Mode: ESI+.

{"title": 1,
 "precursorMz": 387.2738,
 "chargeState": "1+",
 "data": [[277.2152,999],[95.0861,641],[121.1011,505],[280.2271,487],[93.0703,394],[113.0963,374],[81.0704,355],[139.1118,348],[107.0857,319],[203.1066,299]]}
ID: Ion formula C21H39O6+; adduct and structure open. Retention 502 s.
Annotated peaks: 81.0704 C6H9+; 93.0703 C7H9+; 95.0861 C7H11+; 107.0857 C8H11+; 113.0963 C7H13O+; 121.1011 C9H13+; 139.1118 C9H15O+; 203.1066 C13H15O2+

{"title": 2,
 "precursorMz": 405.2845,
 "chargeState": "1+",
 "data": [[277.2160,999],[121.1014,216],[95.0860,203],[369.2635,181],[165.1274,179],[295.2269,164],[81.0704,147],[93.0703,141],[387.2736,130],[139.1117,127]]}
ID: Tentatively the lipid MG 18:1;O3 (C21H40O7, [M+H]+). Retention 499 s.
Annotated peaks: 81.0704 C6H9+; 93.0703 C7H9+; 95.0860 C7H11+; 121.1014 C9H13+; 139.1117 C9H15O+; 165.1274 C11H17O+; 277.2160 C18H29O2+; 295.2269 C18H31O3+; 369.2635 C21H37O5+ loss of 2 H2O; 387.2736 C21H39O6+ loss of H2O

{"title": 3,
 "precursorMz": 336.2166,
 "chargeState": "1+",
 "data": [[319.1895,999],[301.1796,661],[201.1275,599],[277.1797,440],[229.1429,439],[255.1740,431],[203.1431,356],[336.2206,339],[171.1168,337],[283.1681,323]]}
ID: Likely formula C19H26O4 ([M+NH4]+, ion C19H30NO4+). Retention 500 s.
Annotated peaks: 171.1168 C13H15+; 201.1275 C14H17O+; 203.1431 C14H19O+; 229.1429 C12H21O4+; 255.1740 C18H23O+ loss of CH7NO3; 277.1797 C17H25O3+ loss of C2H5NO; 301.1796 C19H25O3+ loss of H2O + NH3; 336.2206 C19H30NO4+ (precursor)

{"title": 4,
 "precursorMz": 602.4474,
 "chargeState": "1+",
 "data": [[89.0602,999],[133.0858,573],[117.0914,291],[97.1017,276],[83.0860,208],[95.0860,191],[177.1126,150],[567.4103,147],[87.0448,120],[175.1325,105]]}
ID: Likely formula C29H60O11 ([M+NH4]+, ion C29H64NO11+). Retention 503 s.
Ranked candidates for C29H60O11 [M+NH4]+: CCCCCCCCCCCCC(OO)OCCOCCOCCOCCOCCOCCOCCOCCO 0.17; OCCCCCCCCCCCOCCOCCOCCOCCOCCOCCOCCOCCOCCO (in silico) 0.12; CCCCCCCCCC(O)COCCOCCOCCOCCOCCOCCOCCOCCOCCO 0.07; not listed 0.64
Annotated peaks: 83.0860 C6H11+; 87.0448 C4H7O2+; 89.0602 C4H9O2+; 95.0860 C7H11+; 97.1017 C7H13+; 117.0914 C6H13O2+; 133.0858 C6H13O3+; 175.1325 C9H19O3+; 177.1126 C8H17O4+; 567.4103 C29H59O10+ loss of H2O + NH3

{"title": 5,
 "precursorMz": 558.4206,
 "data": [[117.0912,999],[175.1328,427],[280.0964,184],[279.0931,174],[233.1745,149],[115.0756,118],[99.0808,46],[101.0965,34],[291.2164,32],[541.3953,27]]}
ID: [M+NH4]+ of C27H56O10; probably PPG (9), CC(O)COC(C)COC(C)COC(C)COC(C)COC(C)COC(C)COC(C)COC(C)CO or a near isomer. Retention 506 s.
Ranked candidates for C27H56O10 [M+NH4]+: PPG (9), CC(O)COC(C)COC(C)COC(C)COC(C)COC(C)COC(C)COC(C)COC(C)CO 0.40; not listed 0.60
Annotated peaks: 99.0808 C6H11O+; 115.0756 C6H11O2+; 117.0912 C6H13O2+; 175.1328 C9H19O3+; 233.1745 C12H25O4+

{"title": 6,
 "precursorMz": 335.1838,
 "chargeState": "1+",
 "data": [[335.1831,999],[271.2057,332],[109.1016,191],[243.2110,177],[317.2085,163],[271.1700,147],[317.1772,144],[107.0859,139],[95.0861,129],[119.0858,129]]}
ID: Fragments with one fitting formula: 119.0858 C9H11+, 109.1016 C8H13+, 107.0859 C8H11+, 95.0861 C7H11+. No confident formula. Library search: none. Retention 504 s.

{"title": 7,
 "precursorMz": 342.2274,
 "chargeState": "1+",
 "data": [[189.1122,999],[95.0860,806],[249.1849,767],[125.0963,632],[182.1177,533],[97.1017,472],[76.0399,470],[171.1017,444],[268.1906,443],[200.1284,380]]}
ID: Tentatively the lipid FA 16:2;O2 amide of glycine (C18H31NO5, [M+H]+). Retention 495 s.
Annotated peaks: 76.0399 C2H6NO2+; 95.0860 C7H11+; 97.1017 C7H13+; 125.0963 C8H13O+; 171.1017 C9H15O3+; 182.1177 C10H16NO2+; 189.1122 C9H17O4+; 200.1284 C10H18NO3+; 249.1849 C16H25O2+ loss of C2H7NO3; 268.1906 C15H26NO3+ loss of C3H6O2

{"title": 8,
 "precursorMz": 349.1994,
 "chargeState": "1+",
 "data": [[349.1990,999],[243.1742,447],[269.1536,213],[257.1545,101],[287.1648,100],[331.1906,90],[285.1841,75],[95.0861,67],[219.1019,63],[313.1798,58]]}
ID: Neutral losses: H2O to 331.1906, 2 H2O to 313.1798, CH2O2 + H2O to 285.1841. Fragments with one fitting formula: 95.0861 C7H11+. No confident formula. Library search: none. Retention 530 s.

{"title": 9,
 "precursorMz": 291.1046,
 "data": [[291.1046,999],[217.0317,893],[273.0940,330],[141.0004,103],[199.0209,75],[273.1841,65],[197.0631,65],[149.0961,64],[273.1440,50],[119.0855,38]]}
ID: Ion formula probably C16H19O3S+. Retention 511 s.
Annotated peaks: 119.0855 C9H11+; 141.0004 C6H5O2S+; 149.0961 C10H13O+; 197.0631 C10H13O2S+ loss of C6H6O; 217.0317 C12H9O2S+ loss of C4H10O; 273.0940 C16H17O2S+ loss of H2O; 291.1046 C16H19O3S+ (precursor)

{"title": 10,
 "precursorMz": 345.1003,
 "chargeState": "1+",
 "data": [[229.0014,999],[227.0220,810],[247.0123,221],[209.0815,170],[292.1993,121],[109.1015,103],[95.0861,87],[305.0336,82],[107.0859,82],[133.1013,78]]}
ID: Fragments with one fitting formula: 133.1013 C10H13+, 109.1015 C8H13+, 107.0859 C8H11+, 95.0861 C7H11+. No confident formula. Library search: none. Retention 531 s.

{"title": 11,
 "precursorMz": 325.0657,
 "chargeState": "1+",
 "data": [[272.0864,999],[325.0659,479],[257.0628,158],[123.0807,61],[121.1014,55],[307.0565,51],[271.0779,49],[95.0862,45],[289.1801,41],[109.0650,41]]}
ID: Ion formula probably C16H18ClO3S+. Retention 515 s.
Annotated peaks: 95.0862 C7H11+; 109.0650 C7H9O+; 121.1014 C9H13+; 123.0807 C8H11O+; 257.0628 C15H13O2S+ loss of CH5ClO; 272.0864 C16H16O2S+•; 307.0565 C16H16ClO2S+ loss of H2O; 325.0659 C16H18ClO3S+ (precursor)

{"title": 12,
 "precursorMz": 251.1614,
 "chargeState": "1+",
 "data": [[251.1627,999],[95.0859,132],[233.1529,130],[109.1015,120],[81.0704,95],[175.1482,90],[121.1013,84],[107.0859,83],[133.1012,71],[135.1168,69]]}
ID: Likely formula C13H24O3 ([M+Na]+, ion C13H24NaO3+). This ion alone may not settle the call. Retention 512 s.
Annotated peaks: 81.0704 C6H9+; 95.0859 C7H11+; 107.0859 C8H11+; 109.1015 C8H13+; 121.1013 C9H13+; 133.1012 C10H13+; 135.1168 C10H15+; 175.1482 C13H19+ loss of H5NaO3; 251.1627 C13H24NaO3+ (precursor)

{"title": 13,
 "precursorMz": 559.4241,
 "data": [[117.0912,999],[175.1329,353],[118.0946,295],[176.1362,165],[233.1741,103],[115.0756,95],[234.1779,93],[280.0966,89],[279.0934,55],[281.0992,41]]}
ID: Tentatively PPG (9), CC(O)COC(C)COC(C)COC(C)COC(C)COC(C)COC(C)COC(C)COC(C)CO or a related isomer (C27H56O10, [M+NH4]+). The selected precursor is its M+1 isotope peak. Retention 506 s.

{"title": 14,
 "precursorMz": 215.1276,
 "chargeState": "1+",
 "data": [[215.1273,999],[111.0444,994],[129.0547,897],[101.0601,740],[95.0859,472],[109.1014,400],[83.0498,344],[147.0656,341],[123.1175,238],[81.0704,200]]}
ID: Likely formula C11H18O4 ([M+H]+, ion C11H19O4+). Retention 522 s.
Annotated peaks: 81.0704 C6H9+; 83.0498 C5H7O+; 95.0859 C7H11+; 101.0601 C5H9O2+; 109.1014 C8H13+; 111.0444 C6H7O2+; 123.1175 C9H15+ loss of C2H4O4; 129.0547 C6H9O3+ loss of C5H10O; 147.0656 C6H11O4+ loss of C5H8; 215.1273 C11H19O4+ (precursor)

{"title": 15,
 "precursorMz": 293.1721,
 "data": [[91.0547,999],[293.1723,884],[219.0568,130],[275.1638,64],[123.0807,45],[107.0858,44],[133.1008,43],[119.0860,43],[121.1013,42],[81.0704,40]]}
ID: Likely formula C15H26O4 ([M+Na]+, ion C15H26NaO4+). Retention 513 s.
Annotated peaks: 91.0547 C7H7+; 107.0858 C8H11+; 119.0860 C9H11+; 121.1013 C9H13+; 123.0807 C8H11O+; 133.1008 C10H13+; 293.1723 C15H26NaO4+ (precursor)

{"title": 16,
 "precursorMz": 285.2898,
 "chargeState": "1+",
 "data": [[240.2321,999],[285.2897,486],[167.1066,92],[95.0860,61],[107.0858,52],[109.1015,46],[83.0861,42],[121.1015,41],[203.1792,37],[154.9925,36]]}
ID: [M+H]+ of C17H36N2O; probably N-[3-(Dimethylamino)propyl]dodecanamide, CCCCCCCCCCCC(=O)NCCCN(C)C or a near isomer. Retention 521 s.
Ranked candidates for C17H36N2O [M+H]+: N-[3-(Dimethylamino)propyl]dodecanamide, CCCCCCCCCCCC(=O)NCCCN(C)C 0.73; not listed 0.27
Annotated peaks: 83.0861 C6H11+; 95.0860 C7H11+; 107.0858 C8H11+; 109.1015 C8H13+; 121.1015 C9H13+; 240.2321 C15H30NO+ loss of C2H7N; 285.2897 C17H37N2O+ (precursor)

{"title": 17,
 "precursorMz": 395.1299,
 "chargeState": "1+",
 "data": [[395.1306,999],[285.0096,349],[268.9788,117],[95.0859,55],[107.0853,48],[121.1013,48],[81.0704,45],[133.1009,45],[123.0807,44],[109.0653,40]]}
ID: Reads as siloxane background ion. A better scan would help confirm this. Retention 507 s.

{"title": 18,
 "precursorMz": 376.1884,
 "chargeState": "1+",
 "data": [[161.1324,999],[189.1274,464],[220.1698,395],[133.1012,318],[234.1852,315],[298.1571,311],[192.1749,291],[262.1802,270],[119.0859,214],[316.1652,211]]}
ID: Fragments with one fitting formula: 161.1324 C12H17+, 133.1012 C10H13+, 119.0859 C9H11+. Formula candidates: C17H31NO6P+ 0.08. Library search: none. Retention 496 s.

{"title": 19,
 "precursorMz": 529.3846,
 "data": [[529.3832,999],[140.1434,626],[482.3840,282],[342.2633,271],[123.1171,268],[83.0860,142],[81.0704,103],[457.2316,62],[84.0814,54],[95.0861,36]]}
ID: Ion formula probably C28H53N2O7+. Retention 523 s.
Annotated peaks: 81.0704 C6H9+; 83.0860 C6H11+; 84.0814 C5H10N+; 95.0861 C7H11+; 123.1171 C9H15+; 140.1434 C9H18N+; 342.2633 C19H36NO4+; 529.3832 C28H53N2O7+ (precursor)

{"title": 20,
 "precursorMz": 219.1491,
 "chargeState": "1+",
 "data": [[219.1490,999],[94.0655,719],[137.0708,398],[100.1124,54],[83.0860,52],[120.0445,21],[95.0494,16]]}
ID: [M+H]+ of C13H18N2O, probably 1-cyclohexyl-3-phenylurea, O=C(Nc1ccccc1)NC1CCCCC1. Class: Benzene and substituted derivatives. Retention 501 s.
Ranked candidates for C13H18N2O [M+H]+: 1-cyclohexyl-3-phenylurea, O=C(Nc1ccccc1)NC1CCCCC1 0.76; not listed 0.24
Annotated peaks: 83.0860 C6H11+; 94.0655 C6H8N+; 100.1124 C6H14N+; 137.0708 C7H9N2O+ loss of C6H10; 219.1490 C13H19N2O+ (precursor)

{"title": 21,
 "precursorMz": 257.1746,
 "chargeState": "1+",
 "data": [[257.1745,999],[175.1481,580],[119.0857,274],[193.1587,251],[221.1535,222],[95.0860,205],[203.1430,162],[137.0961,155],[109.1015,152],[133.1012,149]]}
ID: Likely formula C14H24O4 ([M+H]+, ion C14H25O4+). Retention 516 s.
Annotated peaks: 95.0860 C7H11+; 109.1015 C8H13+; 119.0857 C9H11+; 133.1012 C10H13+; 137.0961 C9H13O+; 175.1481 C13H19+ loss of CH6O4; 193.1587 C13H21O+ loss of CH2O2 + H2O; 203.1430 C14H19O+ loss of 3 H2O; 221.1535 C14H21O2+ loss of 2 H2O; 257.1745 C14H25O4+ (precursor)

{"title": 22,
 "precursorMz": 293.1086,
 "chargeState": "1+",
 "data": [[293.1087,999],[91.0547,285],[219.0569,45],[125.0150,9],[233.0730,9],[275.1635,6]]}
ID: Best structure, with high confidence: Benzyldiphenylphosphine oxide, O=P(Cc1ccccc1)(c1ccccc1)c1ccccc1 (C19H17OP, [M+H]+). Retention 512 s.

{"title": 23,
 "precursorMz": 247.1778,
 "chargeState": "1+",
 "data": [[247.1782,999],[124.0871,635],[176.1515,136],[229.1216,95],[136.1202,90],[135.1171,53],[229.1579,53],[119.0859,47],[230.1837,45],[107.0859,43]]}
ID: Fragments with one fitting formula: 135.1171 C10H15+, 107.0859 C8H11+. No confident formula. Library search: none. Retention 511 s.

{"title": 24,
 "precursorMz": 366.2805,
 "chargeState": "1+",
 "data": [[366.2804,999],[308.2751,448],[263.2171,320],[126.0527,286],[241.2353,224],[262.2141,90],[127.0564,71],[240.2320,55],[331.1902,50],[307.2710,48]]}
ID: Ion formula probably C19H38N2NaO3+. The selected precursor is its M+1 isotope peak. Retention 514 s.

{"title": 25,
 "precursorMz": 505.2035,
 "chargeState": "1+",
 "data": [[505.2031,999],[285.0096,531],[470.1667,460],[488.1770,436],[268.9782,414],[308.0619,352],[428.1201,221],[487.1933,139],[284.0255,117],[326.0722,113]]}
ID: Neutral losses: NH3 to 488.1770, H2O to 487.1933, H2O + NH3 to 470.1667. Formula candidates: C21H33N2O12+ 0.65; C22H37N2O7S2+ 0.18; C25H34ClN4O3S+ 0.11. Under C21H33N2O12+: peaks explained: 488.1770 C21H30NO12+, 487.1933 C21H31N2O11+, 470.1667 C21H28NO11+, 428.1201 C18H22NO11+, 326.0722 C10H16NO11+, 308.0619 C10H14NO10+, 285.0096 C7H9O12+, 284.0255 C7H10NO11+, 268.9782 C6H5O12+. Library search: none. Retention 496 s.

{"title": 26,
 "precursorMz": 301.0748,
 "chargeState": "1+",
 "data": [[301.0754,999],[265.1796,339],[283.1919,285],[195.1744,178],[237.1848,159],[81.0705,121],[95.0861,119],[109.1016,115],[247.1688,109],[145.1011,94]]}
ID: Ion formula probably C18H15NaOP+. This ion alone may not settle the call. Retention 506 s.

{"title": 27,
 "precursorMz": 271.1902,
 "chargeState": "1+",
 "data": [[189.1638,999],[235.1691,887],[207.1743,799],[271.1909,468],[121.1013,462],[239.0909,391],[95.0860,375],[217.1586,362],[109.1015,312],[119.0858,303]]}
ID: Likely formula C15H26O4 ([M+H]+, ion C15H27O4+). Class: Fatty Acyls. Retention 524 s.
Annotated peaks: 95.0860 C7H11+; 109.1015 C8H13+; 119.0858 C9H11+; 121.1013 C9H13+; 189.1638 C14H21+ loss of CH6O4; 207.1743 C14H23O+ loss of CH2O2 + H2O; 217.1586 C15H21O+ loss of 3 H2O; 235.1691 C15H23O2+ loss of 2 H2O; 271.1909 C15H27O4+ (precursor)

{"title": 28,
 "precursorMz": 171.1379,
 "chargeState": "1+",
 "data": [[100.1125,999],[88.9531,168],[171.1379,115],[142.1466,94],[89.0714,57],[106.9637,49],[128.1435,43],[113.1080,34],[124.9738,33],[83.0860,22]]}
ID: Likely formula C10H18O2 ([M+H]+, ion C10H19O2+). Some main peaks are unassigned, so the spectrum may be mixed. Retention 520 s.

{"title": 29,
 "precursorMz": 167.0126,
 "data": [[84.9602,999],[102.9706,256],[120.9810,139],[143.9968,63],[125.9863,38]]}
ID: Reads as inorganic or metal-containing ion. Retention 504 s.

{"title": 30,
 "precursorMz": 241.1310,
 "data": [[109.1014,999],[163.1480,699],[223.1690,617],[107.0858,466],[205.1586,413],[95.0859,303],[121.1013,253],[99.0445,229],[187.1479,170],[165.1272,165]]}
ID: [M+Na]+ of C13H18N2O, probably 1-cyclohexyl-3-phenylurea, O=C(Nc1ccccc1)NC1CCCCC1. Class: Benzene and substituted derivatives. This ion alone may not settle the call. Retention 502 s.
Annotated peaks: 95.0859 C7H11+; 107.0858 C8H11+; 109.1014 C8H13+; 121.1013 C9H13+; 165.1272 C11H17O+ loss of C2HN2Na

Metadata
Source given for the study: environmental samples
Instrument: Q Exactive
Preparation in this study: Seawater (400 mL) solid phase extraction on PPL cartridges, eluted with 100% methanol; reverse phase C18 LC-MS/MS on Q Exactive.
Method: C18 reverse phase, Q Exactive
Setting: reef
Depth (m): 10
Material: seawater dissolved organic matter
Extract: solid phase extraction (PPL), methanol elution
Dataset: DOM samples from Aruba 2019
